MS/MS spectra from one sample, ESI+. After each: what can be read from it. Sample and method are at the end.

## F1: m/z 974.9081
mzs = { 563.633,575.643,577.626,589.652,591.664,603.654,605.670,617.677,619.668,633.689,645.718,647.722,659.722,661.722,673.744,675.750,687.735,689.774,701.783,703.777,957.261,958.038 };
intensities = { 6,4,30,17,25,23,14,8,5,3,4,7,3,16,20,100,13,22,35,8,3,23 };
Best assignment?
The ion is C62H120NO6+. This scan alone may not settle the call. Retention time: 73.5 min.

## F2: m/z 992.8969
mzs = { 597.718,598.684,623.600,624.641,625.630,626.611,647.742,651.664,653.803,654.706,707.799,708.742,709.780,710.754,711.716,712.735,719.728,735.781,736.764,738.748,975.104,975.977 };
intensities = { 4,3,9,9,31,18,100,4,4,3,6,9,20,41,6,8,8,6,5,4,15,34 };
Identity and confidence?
Ion formula probably C65H118NO5+. Estimated probability 0.55. Retention time: 73.3 min.
Peak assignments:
  625.630 C44H81O+
  647.742 C46H95+
  651.664 C43H87O3+
  710.754 C50H96N+
  719.728 C48H95O3+

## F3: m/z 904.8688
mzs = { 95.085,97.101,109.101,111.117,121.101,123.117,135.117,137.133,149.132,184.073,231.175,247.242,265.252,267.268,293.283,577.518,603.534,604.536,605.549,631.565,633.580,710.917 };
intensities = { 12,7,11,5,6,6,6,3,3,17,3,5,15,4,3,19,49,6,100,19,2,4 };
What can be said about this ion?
Ion formula probably C58H114NO5+. This scan alone may not settle the call. Estimated probability 0.71. Retention time: 73.4 min.
Peak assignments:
  95.085 C7H11+
  97.101 C7H13+
  109.101 C8H13+
  111.117 C8H15+
  121.101 C9H13+
  123.117 C9H15+
  135.117 C10H15+
  184.073 C9H12O4+•
  247.242 C18H31+
  265.252 C18H33O+
  577.518 C37H69O4+
  605.549 C39H73O4+

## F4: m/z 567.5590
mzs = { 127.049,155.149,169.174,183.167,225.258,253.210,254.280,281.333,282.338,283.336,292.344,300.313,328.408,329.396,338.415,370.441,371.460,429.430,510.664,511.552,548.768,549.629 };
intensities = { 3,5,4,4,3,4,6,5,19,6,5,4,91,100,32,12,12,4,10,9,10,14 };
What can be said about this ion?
Ion formula probably C39H71N2+. This scan alone may not settle the call. Retention time: 73.2 min.

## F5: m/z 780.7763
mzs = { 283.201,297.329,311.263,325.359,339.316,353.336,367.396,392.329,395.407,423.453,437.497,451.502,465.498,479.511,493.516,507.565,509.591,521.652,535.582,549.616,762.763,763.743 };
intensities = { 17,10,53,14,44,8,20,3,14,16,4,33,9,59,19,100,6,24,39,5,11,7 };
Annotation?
Ion formula probably C50H102NO4+. Retention time: 73.3 min.

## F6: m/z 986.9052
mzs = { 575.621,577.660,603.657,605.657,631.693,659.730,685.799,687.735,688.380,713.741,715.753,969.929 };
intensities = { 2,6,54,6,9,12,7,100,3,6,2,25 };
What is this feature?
Ion formula probably C63H120NO6+. Retention time: 73.1 min.
Peak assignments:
  605.657 C42H85O+
  687.735 C48H95O+

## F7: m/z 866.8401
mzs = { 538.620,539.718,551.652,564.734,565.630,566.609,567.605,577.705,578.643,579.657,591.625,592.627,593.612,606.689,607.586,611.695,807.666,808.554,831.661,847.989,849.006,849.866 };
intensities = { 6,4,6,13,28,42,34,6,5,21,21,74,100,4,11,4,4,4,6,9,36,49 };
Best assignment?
Ion formula probably C55H110NO5+. The selected precursor is its M+2 isotope peak. Retention time: 73.0 min.

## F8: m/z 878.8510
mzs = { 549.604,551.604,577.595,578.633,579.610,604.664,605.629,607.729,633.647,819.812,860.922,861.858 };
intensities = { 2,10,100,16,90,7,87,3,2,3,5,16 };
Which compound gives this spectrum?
Ion formula probably C56H112NO5+. This scan alone may not settle the call. Retention time: 73.4 min.

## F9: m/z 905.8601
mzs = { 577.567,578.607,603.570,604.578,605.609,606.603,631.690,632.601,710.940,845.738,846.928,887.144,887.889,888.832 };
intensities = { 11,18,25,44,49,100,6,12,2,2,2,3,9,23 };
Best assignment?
Ion formula probably C57H113N2O5+. Retention time: 73.1 min.

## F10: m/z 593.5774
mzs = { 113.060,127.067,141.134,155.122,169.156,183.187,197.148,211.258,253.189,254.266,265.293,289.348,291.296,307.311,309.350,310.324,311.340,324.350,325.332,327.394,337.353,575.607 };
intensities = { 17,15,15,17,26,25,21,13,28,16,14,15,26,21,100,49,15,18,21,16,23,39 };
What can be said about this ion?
By mass alone: 113.060 C6H9O2+. No confident formula. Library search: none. Retention time: 73.1 min.

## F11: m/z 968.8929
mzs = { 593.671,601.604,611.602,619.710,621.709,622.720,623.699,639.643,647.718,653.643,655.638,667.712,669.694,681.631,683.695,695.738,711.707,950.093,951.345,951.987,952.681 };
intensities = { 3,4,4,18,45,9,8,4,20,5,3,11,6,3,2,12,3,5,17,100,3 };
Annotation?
Ion formula probably C63H118NO5+. This scan alone may not settle the call. Retention time: 73.5 min.

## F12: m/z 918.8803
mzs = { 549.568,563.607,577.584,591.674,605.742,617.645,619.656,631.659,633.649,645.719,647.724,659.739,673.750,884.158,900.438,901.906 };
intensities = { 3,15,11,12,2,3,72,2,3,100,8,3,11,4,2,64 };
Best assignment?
Ion formula probably C59H116NO5+. This scan alone may not settle the call. Retention time: 73.5 min.

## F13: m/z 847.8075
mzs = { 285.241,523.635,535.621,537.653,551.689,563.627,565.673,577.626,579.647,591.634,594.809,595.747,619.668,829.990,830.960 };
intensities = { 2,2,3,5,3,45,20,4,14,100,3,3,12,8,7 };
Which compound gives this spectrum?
Ion formula probably C55H107O5+. This scan alone may not settle the call. Retention time: 73.2 min.

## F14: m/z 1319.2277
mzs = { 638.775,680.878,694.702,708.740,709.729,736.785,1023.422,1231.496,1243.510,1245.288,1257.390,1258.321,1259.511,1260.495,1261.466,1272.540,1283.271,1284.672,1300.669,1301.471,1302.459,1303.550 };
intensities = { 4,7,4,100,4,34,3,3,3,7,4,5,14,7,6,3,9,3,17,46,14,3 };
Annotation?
Ion formula probably C90H160NO4+. This ion alone may not settle the call. Some main peaks are unassigned, so the spectrum may be mixed. Retention time: 73.4 min.

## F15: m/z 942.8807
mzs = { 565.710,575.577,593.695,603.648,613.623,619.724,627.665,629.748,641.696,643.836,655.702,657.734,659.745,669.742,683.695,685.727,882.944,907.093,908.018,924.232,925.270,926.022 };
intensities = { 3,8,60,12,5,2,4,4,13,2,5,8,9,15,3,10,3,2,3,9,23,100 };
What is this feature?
Ion formula probably C61H116NO5+. This scan alone may not settle the call. Retention time: 73.4 min.

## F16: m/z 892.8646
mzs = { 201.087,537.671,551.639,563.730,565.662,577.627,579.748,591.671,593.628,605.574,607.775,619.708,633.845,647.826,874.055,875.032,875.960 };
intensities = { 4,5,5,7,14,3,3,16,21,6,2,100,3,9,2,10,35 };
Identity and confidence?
Ion formula probably C57H114NO5+. Retention time: 73.5 min.

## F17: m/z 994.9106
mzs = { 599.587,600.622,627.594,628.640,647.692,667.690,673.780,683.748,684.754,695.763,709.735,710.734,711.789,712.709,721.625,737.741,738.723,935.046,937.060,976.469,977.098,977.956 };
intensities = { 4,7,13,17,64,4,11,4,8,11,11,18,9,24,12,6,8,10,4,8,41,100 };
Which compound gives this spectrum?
Ion formula probably C65H120NO5+. This ion alone may not settle the call. Retention time: 73.6 min.

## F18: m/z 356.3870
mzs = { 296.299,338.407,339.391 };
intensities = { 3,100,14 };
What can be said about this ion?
Ion formula probably C23H50NO+. This scan alone may not settle the call. Some main peaks are unassigned, so the spectrum may be mixed. Retention time: 73.5 min.

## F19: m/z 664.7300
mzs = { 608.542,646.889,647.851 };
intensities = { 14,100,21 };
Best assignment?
Reads as inorganic or metal-containing ion. Estimated probability 0.80. Retention time: 73.3 min.

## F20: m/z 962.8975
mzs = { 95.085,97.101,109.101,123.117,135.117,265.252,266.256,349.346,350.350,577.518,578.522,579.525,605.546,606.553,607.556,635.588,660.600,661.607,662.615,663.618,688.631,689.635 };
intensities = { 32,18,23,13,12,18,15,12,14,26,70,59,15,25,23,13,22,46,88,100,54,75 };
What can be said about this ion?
Ion formula probably C61H118NO6+. The selected precursor is its M+2 isotope peak. Retention time: 73.1 min.

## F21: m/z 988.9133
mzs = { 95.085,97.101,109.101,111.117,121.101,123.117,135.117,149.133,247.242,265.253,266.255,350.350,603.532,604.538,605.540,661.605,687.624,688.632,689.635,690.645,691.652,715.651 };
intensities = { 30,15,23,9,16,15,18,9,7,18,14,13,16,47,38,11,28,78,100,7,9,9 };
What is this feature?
Ion formula probably C63H120NO6+. The selected precursor is its M+2 isotope peak. Retention time: 73.3 min.

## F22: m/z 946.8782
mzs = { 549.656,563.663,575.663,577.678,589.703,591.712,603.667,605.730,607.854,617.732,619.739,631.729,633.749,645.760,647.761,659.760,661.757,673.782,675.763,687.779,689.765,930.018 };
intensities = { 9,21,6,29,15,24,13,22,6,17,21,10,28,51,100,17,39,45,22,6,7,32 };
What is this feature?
Ion formula probably C60H116NO6+. This scan alone may not settle the call. Retention time: 73.0 min.

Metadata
Species: Homo sapiens
Acquired on: LTQ Orbitrap Velos
Preparation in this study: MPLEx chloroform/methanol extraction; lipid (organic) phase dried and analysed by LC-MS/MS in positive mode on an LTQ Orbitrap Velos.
Sample: method: lipidomics, positive mode; material: Calu-3 2B4 cells; time: 18 hours; treatment: icMERS-CoV infection
Data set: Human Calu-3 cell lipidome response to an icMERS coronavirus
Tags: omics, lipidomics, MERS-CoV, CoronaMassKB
